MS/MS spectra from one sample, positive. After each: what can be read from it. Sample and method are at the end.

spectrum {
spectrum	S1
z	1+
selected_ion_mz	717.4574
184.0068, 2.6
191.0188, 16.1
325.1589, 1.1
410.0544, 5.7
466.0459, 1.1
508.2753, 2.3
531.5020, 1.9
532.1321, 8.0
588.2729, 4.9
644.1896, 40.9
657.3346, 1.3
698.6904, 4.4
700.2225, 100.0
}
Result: Best ion formula, uncertain: C42H61N4O6+. A better scan would help confirm this. Much of the strong signal is not assigned to this ion. Elutes at 10.5 min.

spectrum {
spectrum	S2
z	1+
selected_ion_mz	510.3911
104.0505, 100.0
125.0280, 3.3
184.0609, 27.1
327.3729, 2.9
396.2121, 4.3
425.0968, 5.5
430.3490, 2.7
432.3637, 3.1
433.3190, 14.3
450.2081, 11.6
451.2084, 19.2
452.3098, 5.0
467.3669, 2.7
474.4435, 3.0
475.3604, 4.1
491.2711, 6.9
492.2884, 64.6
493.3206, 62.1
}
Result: Best ion formula, uncertain: C26H57NO6P+. Elutes at 10.0 min.

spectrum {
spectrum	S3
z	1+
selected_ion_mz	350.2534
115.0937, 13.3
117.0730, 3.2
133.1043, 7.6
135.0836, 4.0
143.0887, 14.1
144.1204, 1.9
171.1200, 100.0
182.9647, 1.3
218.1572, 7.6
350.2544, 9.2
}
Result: Formula candidates: C18H40NOS2+ (score 0.10, explains 79%). Elutes at 10.8 min.

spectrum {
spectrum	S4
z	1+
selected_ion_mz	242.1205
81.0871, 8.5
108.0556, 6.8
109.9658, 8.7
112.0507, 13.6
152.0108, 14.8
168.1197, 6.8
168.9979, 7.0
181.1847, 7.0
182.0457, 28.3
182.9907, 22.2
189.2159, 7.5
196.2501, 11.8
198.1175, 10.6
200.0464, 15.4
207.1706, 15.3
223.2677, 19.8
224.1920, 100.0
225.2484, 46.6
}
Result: Best ion formula, uncertain: C12H20NO2S+. A better scan would help confirm this. Much of the strong signal is not assigned to this ion. Elutes at 10.2 min.

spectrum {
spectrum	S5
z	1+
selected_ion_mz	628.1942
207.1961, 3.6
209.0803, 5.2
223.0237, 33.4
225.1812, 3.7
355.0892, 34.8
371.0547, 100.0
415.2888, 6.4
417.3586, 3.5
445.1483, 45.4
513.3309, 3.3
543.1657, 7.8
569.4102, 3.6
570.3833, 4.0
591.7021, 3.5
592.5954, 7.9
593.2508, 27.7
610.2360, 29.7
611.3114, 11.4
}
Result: Reads as siloxane background ion. A better scan would help confirm this. (p = 0.93). Elutes at 10.1 min.

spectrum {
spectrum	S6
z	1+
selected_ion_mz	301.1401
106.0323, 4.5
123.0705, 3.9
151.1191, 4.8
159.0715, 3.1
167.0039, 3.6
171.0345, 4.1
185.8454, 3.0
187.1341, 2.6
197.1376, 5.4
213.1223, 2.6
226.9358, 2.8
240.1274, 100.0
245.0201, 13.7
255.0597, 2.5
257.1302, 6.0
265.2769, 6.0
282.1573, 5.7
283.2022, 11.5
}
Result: Composition C16H22NaO4+; not identified further. This ion alone may not settle the call. Much of the strong signal is not assigned to this ion. Elutes at 11.0 min.

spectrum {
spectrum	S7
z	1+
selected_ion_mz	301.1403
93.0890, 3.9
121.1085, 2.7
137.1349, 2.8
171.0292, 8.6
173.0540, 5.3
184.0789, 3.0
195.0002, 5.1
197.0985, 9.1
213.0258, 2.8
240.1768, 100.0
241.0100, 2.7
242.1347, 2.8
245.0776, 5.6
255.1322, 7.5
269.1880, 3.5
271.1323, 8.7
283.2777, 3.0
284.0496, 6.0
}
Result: Composition C16H22NaO4+; not identified further. This ion alone may not settle the call. Elutes at 10.1 min.

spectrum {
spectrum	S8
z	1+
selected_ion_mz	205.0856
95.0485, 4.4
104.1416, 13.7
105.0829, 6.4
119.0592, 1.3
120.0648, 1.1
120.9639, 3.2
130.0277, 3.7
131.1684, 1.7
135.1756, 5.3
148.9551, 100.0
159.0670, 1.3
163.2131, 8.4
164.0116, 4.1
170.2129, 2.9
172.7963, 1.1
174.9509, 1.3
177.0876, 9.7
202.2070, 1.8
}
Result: Best ion formula, uncertain: C12H13O3+. A better scan would help confirm this. Much of the strong signal is not assigned to this ion. Elutes at 10.7 min.

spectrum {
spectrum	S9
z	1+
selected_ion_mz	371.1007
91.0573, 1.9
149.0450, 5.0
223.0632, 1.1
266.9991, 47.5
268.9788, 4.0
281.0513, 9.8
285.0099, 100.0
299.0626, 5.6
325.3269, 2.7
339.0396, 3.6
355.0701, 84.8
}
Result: Reads as siloxane background ion. A better scan would help confirm this. (p = 0.93). Elutes at 11.1 min.

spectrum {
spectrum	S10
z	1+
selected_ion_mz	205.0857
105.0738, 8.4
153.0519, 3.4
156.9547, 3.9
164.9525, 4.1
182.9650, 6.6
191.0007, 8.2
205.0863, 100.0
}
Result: Best ion formula, uncertain: C12H13O3+. A better scan would help confirm this. Elutes at 10.1 min.

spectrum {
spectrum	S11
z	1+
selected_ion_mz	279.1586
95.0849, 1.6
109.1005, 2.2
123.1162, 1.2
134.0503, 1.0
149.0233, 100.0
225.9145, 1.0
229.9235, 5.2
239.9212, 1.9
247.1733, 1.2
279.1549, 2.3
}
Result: C16H23O4+; most likely C16H22O4 as [M+H]+. No structure assigned. Class: Benzene and substituted derivatives. (p = 0.92). Elutes at 11.3 min.
Peak formulas, by exact mass: 149.0233 C8H5O3+
Chance of each structure for C16H22O4 [M+H]+: 30% Dibutyl phthalate, CCCCOC(=O)c1ccccc1C(=O)OCCCC | 8% Diisobutyl phthalate, CC(C)COC(=O)c1ccccc1C(=O)OCC(C)C | 5% MEHP, CCCCC(CC)COC(=O)c1ccccc1C(=O)O | 5% Octyl hydrogen phthalate, CCCCCCCCOC(=O)c1ccccc1C(=O)O | 52% other

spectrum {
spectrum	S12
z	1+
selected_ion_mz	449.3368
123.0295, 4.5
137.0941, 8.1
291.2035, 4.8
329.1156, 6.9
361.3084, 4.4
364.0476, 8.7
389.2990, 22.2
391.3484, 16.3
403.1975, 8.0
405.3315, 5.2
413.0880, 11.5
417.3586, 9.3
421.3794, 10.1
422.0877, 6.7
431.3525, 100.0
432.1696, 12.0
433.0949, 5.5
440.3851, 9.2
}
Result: Best ion formula, uncertain: C26H45N2O4+. A better scan would help confirm this. Much of the strong signal is not assigned to this ion. Elutes at 11.3 min.

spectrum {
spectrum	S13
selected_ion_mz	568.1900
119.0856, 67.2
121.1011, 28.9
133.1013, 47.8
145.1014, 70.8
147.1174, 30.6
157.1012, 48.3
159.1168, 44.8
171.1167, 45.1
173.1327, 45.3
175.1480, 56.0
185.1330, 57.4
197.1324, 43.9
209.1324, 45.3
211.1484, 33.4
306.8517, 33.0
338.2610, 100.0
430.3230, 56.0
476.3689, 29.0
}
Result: Small ions: 173.1327 C13H17+, 171.1167 C13H15+, 159.1168 C12H15+, 157.1012 C12H13+, 147.1174 C11H15+, 145.1014 C11H13+, 133.1013 C10H13+, 121.1011 C9H13+, 119.0856 C9H11+. Elutes at 11.3 min.

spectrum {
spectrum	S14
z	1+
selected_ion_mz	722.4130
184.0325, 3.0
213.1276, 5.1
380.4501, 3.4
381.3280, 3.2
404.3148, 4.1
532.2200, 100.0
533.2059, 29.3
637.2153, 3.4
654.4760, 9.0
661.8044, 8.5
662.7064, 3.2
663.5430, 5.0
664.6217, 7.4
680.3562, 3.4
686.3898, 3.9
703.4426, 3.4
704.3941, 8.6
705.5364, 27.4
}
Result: Tentatively Antioxidant TH-1790, Cc1cc(C(C)(C)C)c(O)c(C)c1Cn1c(=O)n(Cc2c(C)cc(C(C)(C)C)c(O)c2C)c(=O)n(Cc2c(C)cc(C(C)(C)C)c(O)c2C)c1=O (C42H57N3O6, [M+Na]+). Class: Benzene and substituted derivatives. A better scan would help confirm this. (p = 0.53). Elutes at 10.6 min.
Peak formulas, by exact mass: 213.1276 C15H17O+
Chance of each structure for C42H57N3O6 [M+Na]+: 53% Antioxidant TH-1790, Cc1cc(C(C)(C)C)c(O)c(C)c1Cn1c(=O)n(Cc2c(C)cc(C(C)(C)C)c(O)c2C)c(=O)n(Cc2c(C)cc(C(C)(C)C)c(O)c2C)c1=O | 3% CCc1cc(Cn2c(=O)n(Cc3cc(CC)c(O)c(C(C)(C)C)c3)c(=O)n(Cc3cc(CC)c(O)c(C(C)(C)C)c3)c2=O)cc(C(C)(C)C)c1O | 3% CC(C)c1cc(Cn2c(=O)n(Cc3cc(C(C)C)c(O)c(C(C)C)c3)c(=O)n(Cc3cc(C(C)C)c(O)c(C(C)C)c3)c2=O)cc(C(C)C)c1O | 41% other

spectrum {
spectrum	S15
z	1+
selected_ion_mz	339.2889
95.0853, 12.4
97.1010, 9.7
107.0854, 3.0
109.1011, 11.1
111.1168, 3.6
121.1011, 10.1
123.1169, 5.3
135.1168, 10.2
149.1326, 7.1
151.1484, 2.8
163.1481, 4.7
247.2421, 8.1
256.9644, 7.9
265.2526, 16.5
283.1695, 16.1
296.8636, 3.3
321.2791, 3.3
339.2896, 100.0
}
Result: C21H39O3+; most likely C21H40O4 as [M+H-H2O]+. No structure assigned. Class: Glycerolipids. (p = 0.85). Elutes at 10.0 min.
Peak formulas, by exact mass: 95.0853 C7H11+ | 97.1010 C7H13+ | 107.0854 C8H11+ | 109.1011 C8H13+ | 111.1168 C8H15+ | 121.1011 C9H13+ | 123.1169 C9H15+ | 135.1168 C10H15+ | 149.1326 C11H17+ | 151.1484 C11H19+ | 163.1481 C12H19+ | 247.2421 C18H31+ loss of C3H8O3 | 265.2526 C18H33O+ loss of C3H6O2 | 321.2791 C21H37O2+ loss of H2O | 339.2896 C21H39O3+ precursor

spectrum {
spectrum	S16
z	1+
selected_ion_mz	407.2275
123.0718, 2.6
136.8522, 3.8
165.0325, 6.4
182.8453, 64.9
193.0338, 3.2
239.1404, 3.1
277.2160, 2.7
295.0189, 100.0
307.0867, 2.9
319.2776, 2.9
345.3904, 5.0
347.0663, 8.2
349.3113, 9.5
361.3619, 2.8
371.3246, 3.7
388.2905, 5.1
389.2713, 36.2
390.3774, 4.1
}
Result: Composition C20H39O4S2+; not identified further. A better scan would help confirm this. Much of the strong signal is not assigned to this ion. Elutes at 11.4 min.

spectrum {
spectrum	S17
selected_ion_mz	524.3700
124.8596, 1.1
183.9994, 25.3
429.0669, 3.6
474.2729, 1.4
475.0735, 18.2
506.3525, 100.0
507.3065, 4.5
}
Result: Composition C26H55NO7P+; not identified further. Elutes at 10.0 min.

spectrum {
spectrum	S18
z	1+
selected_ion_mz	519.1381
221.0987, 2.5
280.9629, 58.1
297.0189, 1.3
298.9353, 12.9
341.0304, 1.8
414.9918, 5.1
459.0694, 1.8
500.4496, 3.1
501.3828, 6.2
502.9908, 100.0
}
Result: Reads as siloxane background ion. A better scan would help confirm this. (p = 0.93). Elutes at 11.2 min.

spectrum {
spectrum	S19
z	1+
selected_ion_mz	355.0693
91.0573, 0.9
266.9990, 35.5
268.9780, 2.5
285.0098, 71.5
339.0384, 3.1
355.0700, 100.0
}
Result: Reads as siloxane background ion. (p = 0.95). Elutes at 11.1 min.

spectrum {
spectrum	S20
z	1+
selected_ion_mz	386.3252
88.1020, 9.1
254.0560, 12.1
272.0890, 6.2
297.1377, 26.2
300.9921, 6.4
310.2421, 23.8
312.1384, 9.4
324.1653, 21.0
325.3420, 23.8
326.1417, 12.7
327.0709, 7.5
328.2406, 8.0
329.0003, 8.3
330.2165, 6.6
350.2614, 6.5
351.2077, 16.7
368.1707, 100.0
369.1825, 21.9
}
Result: Best ion formula, uncertain: C22H44NO4+. Much of the strong signal is not assigned to this ion. Elutes at 9.8 min.

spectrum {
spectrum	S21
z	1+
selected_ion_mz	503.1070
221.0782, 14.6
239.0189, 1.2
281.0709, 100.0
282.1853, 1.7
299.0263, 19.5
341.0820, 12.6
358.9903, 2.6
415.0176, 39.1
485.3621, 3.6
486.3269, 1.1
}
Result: Best ion formula, uncertain: C19H22Cl2N8NaO3+. A better scan would help confirm this. (p = 0.69). Elutes at 11.1 min.

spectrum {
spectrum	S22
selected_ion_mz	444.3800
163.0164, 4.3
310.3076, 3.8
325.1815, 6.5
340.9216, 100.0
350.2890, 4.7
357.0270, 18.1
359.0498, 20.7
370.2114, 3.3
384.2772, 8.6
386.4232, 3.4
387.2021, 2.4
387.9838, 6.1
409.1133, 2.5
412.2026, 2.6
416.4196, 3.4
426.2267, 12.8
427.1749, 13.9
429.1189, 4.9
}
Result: Reads as siloxane background ion. A better scan would help confirm this. (p = 0.93). Elutes at 10.3 min.

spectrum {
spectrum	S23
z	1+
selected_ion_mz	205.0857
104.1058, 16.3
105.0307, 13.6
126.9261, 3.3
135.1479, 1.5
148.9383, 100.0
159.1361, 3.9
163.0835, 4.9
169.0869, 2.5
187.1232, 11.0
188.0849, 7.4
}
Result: Best ion formula, uncertain: C12H13O3+. A better scan would help confirm this. Much of the strong signal is not assigned to this ion. Elutes at 11.2 min.

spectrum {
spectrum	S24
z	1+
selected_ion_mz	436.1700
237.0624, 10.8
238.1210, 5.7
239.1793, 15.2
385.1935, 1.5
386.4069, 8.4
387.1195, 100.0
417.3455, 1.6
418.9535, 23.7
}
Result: Formula candidates: C20H26N3O8+ (score 0.23, explains 58%). Elutes at 10.1 min.

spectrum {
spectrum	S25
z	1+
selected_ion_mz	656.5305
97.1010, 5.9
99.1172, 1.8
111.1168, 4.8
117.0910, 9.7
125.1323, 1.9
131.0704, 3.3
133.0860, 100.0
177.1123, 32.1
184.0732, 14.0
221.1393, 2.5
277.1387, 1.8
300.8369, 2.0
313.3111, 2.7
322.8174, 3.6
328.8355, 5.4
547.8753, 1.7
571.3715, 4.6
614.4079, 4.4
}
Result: [M+NH4]+ of C34H70O10; a weak lead is CCCCCCCCCCCCCCCCOCCOCCOCCOCCOCCOCCOCCOCCOCCO or something close to it. Class: Organooxygen compounds. (p = 0.61). Elutes at 10.2 min.
Peak formulas, by exact mass: 97.1010 C7H13+ | 111.1168 C8H15+ | 117.0910 C6H13O2+ | 184.0732 C9H12O4+•
Chance of each structure for C34H70O10 [M+NH4]+: 61% CCCCCCCCCCCCCCCCOCCOCCOCCOCCOCCOCCOCCOCCOCCO | 39% other

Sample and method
Mass spectrometer: LTQ Velos ETD
Preparation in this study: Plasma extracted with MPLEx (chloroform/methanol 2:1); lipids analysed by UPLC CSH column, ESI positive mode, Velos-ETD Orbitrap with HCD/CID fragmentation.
Method: LC-MS/MS lipidomics, positive mode
Run type: pooled QC
Dataset: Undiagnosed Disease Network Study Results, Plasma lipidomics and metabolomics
